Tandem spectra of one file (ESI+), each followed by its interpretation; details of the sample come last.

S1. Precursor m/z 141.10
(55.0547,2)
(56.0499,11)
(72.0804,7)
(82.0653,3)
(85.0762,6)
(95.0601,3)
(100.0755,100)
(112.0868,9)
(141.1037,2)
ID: Fragments with one fitting formula: 112.0868 C5H10N3+, 85.0762 C4H9N2+, 72.0804 C4H10N+. No confident formula. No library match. tR 5.2 min.

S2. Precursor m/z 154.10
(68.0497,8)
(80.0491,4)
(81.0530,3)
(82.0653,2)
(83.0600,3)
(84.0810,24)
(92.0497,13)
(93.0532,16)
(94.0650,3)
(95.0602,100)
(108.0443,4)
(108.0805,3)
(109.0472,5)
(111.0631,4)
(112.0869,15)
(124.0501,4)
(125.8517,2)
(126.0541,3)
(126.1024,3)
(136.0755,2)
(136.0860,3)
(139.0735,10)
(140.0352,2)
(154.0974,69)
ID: No confident formula. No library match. tR 5.7 min.

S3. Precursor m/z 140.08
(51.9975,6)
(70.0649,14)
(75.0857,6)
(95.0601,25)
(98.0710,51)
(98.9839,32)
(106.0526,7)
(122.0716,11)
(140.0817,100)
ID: Fragments with one fitting formula: 98.0710 C4H8N3+, 95.0601 C5H7N2+, 70.0649 C4H8N+. No confident formula. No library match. tR 6.1 min.

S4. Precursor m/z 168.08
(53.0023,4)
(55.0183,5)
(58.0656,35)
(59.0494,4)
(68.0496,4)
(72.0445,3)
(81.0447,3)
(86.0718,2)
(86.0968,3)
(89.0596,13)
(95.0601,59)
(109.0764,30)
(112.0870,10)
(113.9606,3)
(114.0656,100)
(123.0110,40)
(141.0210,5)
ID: Fragments with one fitting formula: 89.0596 C4H9O2+, 58.0656 C3H8N+. No confident formula. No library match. tR 6.2 min.

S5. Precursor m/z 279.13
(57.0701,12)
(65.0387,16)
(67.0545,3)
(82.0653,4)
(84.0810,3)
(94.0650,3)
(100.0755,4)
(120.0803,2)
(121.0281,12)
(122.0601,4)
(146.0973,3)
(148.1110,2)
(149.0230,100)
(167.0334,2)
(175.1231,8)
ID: Fragments with one fitting formula: 65.0387 C5H5+, 57.0701 C4H9+. No confident formula. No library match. tR 6.0 min.

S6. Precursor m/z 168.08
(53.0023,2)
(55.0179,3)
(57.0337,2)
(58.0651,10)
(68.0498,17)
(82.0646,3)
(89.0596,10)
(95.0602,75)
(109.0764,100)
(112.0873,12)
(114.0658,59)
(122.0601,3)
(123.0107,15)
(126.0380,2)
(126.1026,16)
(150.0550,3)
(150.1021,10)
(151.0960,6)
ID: Fragments with one fitting formula: 89.0596 C4H9O2+, 68.0498 C4H6N+, 58.0651 C3H8N+. No confident formula. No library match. tR 5.4 min.

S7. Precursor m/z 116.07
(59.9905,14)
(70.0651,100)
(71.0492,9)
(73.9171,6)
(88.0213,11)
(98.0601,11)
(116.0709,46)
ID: Fragments with one fitting formula: 98.0601 C5H8NO+, 71.0492 C4H7O+, 70.0651 C4H8N+. No confident formula. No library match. tR 6.0 min.

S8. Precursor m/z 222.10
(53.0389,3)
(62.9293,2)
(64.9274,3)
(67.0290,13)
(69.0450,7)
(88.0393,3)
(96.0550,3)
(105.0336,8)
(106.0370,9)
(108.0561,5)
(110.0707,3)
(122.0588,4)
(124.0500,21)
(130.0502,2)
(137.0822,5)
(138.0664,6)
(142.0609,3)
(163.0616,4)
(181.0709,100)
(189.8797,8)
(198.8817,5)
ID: Fragments with one fitting formula: 138.0664 C6H8N3O+, 108.0561 C5H6N3+, 69.0450 C3H5N2+, 67.0290 C3H3N2+. No confident formula. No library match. tR 6.4 min.

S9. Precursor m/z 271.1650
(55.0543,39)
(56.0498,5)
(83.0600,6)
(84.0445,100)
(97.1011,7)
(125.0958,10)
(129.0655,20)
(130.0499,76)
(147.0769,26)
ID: Fragments with one fitting formula: 147.0769 C5H11N2O3+, 130.0499 C5H8NO3+, 129.0655 C5H9N2O2+, 125.0958 C8H13O+, 97.1011 C7H13+, 84.0445 C4H6NO+, 83.0600 C4H7N2+, 56.0498 C3H6N+, 55.0543 C4H7+. No confident formula. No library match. tR 6.7 min.

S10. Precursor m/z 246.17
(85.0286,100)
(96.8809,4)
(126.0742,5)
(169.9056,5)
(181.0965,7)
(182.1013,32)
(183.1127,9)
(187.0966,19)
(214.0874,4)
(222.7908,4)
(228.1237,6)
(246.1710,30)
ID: Fragments with one fitting formula: 85.0286 C4H5O2+. No confident formula. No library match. tR 6.3 min.

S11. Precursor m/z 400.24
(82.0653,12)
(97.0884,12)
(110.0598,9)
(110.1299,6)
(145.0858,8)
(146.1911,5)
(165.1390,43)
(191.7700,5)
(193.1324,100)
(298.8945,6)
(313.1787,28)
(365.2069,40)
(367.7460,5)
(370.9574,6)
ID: Fragments with one fitting formula: 165.1390 C10H17N2+, 145.0858 C7H13O3+, 110.0598 C6H8NO+, 82.0653 C5H8N+. No confident formula. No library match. tR 5.9 min.

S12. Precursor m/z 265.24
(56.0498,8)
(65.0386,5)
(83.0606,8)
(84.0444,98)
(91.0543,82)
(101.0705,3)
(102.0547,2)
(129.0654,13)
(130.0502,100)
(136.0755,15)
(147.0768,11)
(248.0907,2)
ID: Fragments with one fitting formula: 83.0606 C4H7N2+, 56.0498 C3H6N+. No confident formula. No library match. tR 5.3 min.

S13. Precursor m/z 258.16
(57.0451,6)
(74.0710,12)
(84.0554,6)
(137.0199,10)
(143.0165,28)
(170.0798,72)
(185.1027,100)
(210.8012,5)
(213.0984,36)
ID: Fragments with one fitting formula: 84.0554 C3H6N3+, 74.0710 C2H8N3+, 57.0451 C2H5N2+. No confident formula. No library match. tR 6.6 min.

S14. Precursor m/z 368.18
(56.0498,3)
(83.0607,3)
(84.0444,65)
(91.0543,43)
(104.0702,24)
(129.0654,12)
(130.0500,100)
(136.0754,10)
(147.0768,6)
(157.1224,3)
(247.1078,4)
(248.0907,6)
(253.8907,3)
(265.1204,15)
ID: Fragments with one fitting formula: 147.0768 C5H11N2O3+, 136.0754 C8H10NO+, 130.0500 C5H8NO3+, 129.0654 C5H9N2O2+, 104.0702 C4H10NO2+, 91.0543 C7H7+, 84.0444 C4H6NO+. No confident formula. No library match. tR 5.2 min.

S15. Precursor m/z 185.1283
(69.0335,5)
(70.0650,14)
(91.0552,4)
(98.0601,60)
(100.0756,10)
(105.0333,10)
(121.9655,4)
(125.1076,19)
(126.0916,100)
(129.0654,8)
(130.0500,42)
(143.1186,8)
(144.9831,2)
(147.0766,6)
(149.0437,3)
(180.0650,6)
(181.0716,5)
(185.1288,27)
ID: Fragments with one fitting formula: 129.0654 C5H9N2O2+, 126.0916 C7H12NO+, 125.1076 C7H13N2+, 100.0756 C5H10NO+, 98.0601 C5H8NO+, 70.0650 C4H8N+, 69.0335 C4H5O+. No confident formula. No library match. tR 5.4 min.

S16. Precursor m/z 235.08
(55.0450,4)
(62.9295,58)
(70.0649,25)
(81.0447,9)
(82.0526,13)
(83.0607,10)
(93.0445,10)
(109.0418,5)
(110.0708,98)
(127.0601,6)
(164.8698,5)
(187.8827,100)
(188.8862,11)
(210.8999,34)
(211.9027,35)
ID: Fragments with one fitting formula: 110.0708 C5H8N3+, 93.0445 C5H5N2+, 83.0607 C4H7N2+, 81.0447 C4H5N2+, 70.0649 C4H8N+. No confident formula. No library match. tR 6.2 min.

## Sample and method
Organism or sample type: Homo sapiens
Acquired on: Q Exactive
This injection: smoking: NonSmoker; method: pHILIC, Q Exactive, positive mode MS/MS; clinical group: resistant hypertension patients; material: urine; extract: chloroform/methanol/water (1:3:1)
Study: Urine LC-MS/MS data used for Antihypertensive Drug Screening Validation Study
